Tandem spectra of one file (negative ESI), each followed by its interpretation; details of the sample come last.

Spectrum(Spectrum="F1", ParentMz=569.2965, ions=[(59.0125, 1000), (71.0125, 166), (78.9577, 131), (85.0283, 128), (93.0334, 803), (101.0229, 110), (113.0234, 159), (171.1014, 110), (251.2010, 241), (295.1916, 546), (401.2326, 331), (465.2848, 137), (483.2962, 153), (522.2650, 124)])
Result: Likely formula C29H46O11 ([M-H]-, ion C29H45O11-). CE 27.5.

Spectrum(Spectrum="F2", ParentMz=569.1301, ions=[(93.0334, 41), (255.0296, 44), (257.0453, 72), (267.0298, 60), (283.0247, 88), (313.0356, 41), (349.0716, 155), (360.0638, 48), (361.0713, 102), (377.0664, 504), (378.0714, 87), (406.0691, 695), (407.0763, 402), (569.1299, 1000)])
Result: Likely formula C28H26O13 ([M-H]-, ion C28H25O13-). CE 27.5.

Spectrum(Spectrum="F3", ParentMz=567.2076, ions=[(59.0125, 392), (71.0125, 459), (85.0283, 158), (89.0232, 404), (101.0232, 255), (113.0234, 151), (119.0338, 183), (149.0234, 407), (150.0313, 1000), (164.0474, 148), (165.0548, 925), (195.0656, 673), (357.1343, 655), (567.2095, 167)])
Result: By mass alone: 150.0313 C6H4N3O2-. No confident formula. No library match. CE 27.5.

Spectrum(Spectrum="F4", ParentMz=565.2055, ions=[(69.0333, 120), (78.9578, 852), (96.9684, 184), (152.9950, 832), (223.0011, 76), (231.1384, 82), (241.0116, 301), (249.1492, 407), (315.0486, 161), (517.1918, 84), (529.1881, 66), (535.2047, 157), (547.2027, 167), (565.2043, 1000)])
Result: Ion formula probably C24H38O13P-. CE 27.5.

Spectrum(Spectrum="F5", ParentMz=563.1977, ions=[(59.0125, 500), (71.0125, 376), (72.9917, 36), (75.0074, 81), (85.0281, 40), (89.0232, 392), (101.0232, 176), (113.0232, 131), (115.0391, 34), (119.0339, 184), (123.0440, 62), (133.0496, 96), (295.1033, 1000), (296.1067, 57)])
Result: Tentative formulas, best first: C18H36N4O14P-, score 0.09. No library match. CE 27.5.

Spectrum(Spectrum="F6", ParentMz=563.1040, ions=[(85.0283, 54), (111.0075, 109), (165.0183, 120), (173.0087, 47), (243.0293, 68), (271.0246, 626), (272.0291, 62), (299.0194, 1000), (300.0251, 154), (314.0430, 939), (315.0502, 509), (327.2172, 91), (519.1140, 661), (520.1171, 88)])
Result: The ion is C25H23O15-. CE 27.5.

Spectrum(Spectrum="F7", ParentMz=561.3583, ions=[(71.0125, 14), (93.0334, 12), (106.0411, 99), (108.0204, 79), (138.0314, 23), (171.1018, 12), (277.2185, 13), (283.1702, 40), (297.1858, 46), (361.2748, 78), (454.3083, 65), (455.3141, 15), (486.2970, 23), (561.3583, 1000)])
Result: By mass alone: 138.0314 C5H4N3O2-, 108.0204 C4H2N3O-, 106.0411 C5H4N3-. No confident formula. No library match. CE 27.5.

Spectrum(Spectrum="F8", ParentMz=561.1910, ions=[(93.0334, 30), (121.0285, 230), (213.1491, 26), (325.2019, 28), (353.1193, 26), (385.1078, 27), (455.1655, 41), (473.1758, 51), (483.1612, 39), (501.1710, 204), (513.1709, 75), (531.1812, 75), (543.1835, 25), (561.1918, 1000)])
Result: Losses from the precursor: CH2O to 531.1812, C2H4O2 to 501.1710. No confident formula. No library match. CE 27.5.

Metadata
Organism listed for the study: Cucurbita moschata
Mass spectrometer: Q Exactive
Study: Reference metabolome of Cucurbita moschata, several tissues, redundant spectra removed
